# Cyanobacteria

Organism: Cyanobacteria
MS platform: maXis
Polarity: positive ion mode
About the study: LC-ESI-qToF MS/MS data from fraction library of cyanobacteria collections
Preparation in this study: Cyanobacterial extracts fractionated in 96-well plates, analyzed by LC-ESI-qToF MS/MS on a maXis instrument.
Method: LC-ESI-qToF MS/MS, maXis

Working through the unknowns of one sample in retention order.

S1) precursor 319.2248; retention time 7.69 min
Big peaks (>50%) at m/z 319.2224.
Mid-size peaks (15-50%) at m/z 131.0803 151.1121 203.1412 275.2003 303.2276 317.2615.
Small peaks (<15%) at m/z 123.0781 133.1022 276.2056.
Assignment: Ion formula probably C20H31O3+. A better scan would help confirm this.

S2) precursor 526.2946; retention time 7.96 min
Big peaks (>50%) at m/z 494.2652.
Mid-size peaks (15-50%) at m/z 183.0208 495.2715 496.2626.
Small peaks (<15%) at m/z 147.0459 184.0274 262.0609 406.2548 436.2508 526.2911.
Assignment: Ion formula probably C25H45NNaO9+. Much of the strong signal is not assigned to this ion.

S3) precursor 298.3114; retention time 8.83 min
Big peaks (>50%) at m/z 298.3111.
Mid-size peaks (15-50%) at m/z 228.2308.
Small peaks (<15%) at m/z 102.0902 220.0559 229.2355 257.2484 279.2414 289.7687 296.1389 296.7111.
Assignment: Ion formula C19H40NO+; adduct and structure open.

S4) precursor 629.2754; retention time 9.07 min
Big peaks (>50%) at m/z 539.2397.
Mid-size peaks (15-50%) at m/z 313.2822 540.2442 629.2701 [C36H38N4NaO5+ (precursor)].
Small peaks (<15%) at m/z 145.1010 [C11H13+] 228.1415 275.2016 [C18H27O2+] 371.2604 488.7703 500.2197.
Assignment: Ion formula probably C36H38N4NaO5+. A better scan would help confirm this. Estimated probability 0.72.

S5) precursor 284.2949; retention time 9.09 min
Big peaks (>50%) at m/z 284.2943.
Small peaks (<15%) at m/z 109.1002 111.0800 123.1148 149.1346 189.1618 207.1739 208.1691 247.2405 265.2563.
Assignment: Ion formula probably C18H38NO+.

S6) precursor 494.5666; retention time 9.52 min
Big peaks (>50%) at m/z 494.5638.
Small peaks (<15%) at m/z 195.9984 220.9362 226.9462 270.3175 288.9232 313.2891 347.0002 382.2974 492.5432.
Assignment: Ion formula probably C34H72N+. A better scan would help confirm this.

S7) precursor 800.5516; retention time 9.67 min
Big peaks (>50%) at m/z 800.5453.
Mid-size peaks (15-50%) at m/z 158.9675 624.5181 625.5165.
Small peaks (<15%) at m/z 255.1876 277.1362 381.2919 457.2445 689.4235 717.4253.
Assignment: Ion formula probably C43H78NO12+. This ion alone may not settle the call.

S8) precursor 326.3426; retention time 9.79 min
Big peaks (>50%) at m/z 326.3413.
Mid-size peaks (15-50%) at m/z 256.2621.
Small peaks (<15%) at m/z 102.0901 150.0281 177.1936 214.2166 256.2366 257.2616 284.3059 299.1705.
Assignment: [M+H]+ of C21H43NO; a weak lead is amylamine-C16:0, CCCCCCCCCCCCCCCC(=O)NCCCCC or something close to it.

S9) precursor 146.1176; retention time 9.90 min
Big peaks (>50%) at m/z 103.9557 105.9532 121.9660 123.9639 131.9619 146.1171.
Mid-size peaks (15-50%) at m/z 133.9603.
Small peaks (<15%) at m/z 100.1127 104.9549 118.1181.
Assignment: Likely inorganic or metal-containing ion. Estimated probability 0.80.

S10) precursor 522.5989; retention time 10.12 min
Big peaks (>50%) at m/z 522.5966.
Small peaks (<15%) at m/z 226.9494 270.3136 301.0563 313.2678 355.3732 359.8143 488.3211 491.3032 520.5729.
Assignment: Ion formula probably C36H76N+. A better scan would help confirm this.

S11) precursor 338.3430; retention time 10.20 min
Big peaks (>50%) at m/z 338.3418.
Mid-size peaks (15-50%) at m/z 321.3172 [C22H41O+ (NH3 lost)].
Small peaks (<15%) at m/z 107.0991 125.1341 [C9H17+] 142.1244 [C8H16NO+] 170.1556 [C10H20NO+] 183.1697 212.2041 303.2984 322.3202.
Assignment: A weak lead: FA 22:1 amide, C22H43NO, [M+H]+. Estimated probability 0.65.

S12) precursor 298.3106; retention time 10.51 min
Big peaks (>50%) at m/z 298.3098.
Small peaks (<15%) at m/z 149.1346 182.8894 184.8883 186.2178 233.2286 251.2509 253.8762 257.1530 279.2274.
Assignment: Ion formula probably C19H40NO+. A better scan would help confirm this.

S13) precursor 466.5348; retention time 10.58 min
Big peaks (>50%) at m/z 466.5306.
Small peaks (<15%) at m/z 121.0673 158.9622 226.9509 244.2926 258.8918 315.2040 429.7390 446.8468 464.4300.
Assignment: Ion formula probably C32H68N+. A better scan would help confirm this.

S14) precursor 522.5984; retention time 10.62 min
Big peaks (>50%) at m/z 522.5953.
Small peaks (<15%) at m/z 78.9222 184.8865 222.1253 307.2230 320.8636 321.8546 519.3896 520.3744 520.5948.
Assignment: Ion formula probably C36H76N+.

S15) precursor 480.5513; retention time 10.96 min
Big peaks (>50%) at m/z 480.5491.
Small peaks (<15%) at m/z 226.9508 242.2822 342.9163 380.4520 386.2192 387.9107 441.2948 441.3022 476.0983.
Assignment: Ion formula probably C33H70N+. A better scan would help confirm this.

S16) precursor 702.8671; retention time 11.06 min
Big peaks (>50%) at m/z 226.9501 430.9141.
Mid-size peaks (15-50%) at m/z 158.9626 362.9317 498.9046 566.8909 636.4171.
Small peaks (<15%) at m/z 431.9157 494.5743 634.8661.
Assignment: Likely salt cluster ion: C10H6O16F6Na9+. Estimated probability 0.91.

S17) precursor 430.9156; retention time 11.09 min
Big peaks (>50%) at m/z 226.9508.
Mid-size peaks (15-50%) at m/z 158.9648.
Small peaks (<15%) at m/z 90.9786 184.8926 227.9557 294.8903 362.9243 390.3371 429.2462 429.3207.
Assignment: Likely inorganic or metal-containing ion. Estimated probability 0.80.

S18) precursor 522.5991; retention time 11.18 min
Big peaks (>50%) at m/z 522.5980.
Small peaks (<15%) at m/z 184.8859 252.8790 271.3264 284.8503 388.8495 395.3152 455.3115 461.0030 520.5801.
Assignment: Ion formula probably C36H76N+. A better scan would help confirm this.

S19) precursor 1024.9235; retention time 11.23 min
Big peaks (>50%) at m/z 494.5651 [C34H72N+].
Mid-size peaks (15-50%) at m/z 226.9512 495.5713.
Small peaks (<15%) at m/z 158.9624 200.9506 243.9581 430.9056 441.2962 [C28H41O4+] 496.5718 498.9098.
Assignment: Ion formula probably C66H122NO6+. A better scan would help confirm this. Estimated probability 0.73.

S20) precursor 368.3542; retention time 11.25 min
Big peaks (>50%) at m/z 282.3145 [C19H40N+ (C4H6O2 lost)] 368.3527 [C23H46NO2+ (precursor)].
Mid-size peaks (15-50%) at m/z 283.3186 326.3381 [C21H44NO+ (C2H2O lost)].
Small peaks (<15%) at m/z 101.0592 [C5H9O2+] 184.8857 252.8754 308.3330 [C21H42N+ (C2H4O2 lost)] 327.3474 366.7227.
Assignment: Ion formula probably C23H46NO2+. A better scan would help confirm this. Estimated probability 0.71.

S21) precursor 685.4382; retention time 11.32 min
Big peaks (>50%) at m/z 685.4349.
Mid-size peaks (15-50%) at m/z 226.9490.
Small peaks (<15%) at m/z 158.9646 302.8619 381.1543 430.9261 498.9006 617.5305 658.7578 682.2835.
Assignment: Ion formula probably C42H63NaO4P+. This ion alone may not settle the call.

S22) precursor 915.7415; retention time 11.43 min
Big peaks (>50%) at m/z 495.8034 563.5363 578.5668 651.5908.
Mid-size peaks (15-50%) at m/z 506.5081 518.4800 519.5306 535.5143 [C35H67O3+] 622.5826 901.9717.
Assignment: Ion formula probably C58H100NaO6+. A better scan would help confirm this. Estimated probability 0.74.
Chance of each structure for C29H50O3 [2M+Na]+: 0.30 Tocopherylquinone, CC1=C(C)C(=O)C(CCC(C)(O)CCCC(C)CCCC(C)CCCC(C)C)=C(C)C1=O | 0.70 not listed

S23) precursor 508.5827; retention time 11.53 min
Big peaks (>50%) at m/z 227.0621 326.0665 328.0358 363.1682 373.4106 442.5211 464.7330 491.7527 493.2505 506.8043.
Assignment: Ion formula C35H74N+; adduct and structure open. A better scan would help confirm this.

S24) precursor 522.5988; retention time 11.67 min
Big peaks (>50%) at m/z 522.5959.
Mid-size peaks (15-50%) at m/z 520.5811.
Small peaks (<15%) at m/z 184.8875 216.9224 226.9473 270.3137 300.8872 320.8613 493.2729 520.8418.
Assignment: Ion formula probably C36H76N+. A better scan would help confirm this.

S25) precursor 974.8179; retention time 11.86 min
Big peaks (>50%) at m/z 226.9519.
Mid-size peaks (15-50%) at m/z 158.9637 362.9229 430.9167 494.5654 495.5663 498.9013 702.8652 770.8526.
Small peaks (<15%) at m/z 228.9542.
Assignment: Ion formula probably C63H108NO6+. Much of the strong signal is not assigned to this ion.

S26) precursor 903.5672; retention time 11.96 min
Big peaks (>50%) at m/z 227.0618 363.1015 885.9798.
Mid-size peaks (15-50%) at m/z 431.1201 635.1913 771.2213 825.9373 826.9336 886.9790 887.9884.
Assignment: Ion formula probably C55H75N4O7+. A better scan would help confirm this. Much of the strong signal is not assigned to this ion.

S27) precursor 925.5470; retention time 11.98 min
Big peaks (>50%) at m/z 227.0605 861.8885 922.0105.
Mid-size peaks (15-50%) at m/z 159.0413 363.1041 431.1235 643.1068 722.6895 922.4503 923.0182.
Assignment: Ion formula probably C55H74N4NaO7+. This ion alone may not settle the call.

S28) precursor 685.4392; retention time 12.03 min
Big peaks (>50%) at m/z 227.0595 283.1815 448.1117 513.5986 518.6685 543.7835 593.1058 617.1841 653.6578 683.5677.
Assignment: Ion formula probably C42H63NaO4P+. This ion alone may not settle the call.

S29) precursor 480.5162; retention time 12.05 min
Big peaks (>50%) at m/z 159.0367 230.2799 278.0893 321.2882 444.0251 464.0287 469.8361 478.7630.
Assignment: Ion formula probably C32H66NO+. A better scan would help confirm this.

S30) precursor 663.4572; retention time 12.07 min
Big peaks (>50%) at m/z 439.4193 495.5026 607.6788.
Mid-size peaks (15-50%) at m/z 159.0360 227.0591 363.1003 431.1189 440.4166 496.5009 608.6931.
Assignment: Ion formula C42H64O4P+; adduct and structure open. A better scan would help confirm this. Much of the strong signal is not assigned to this ion.
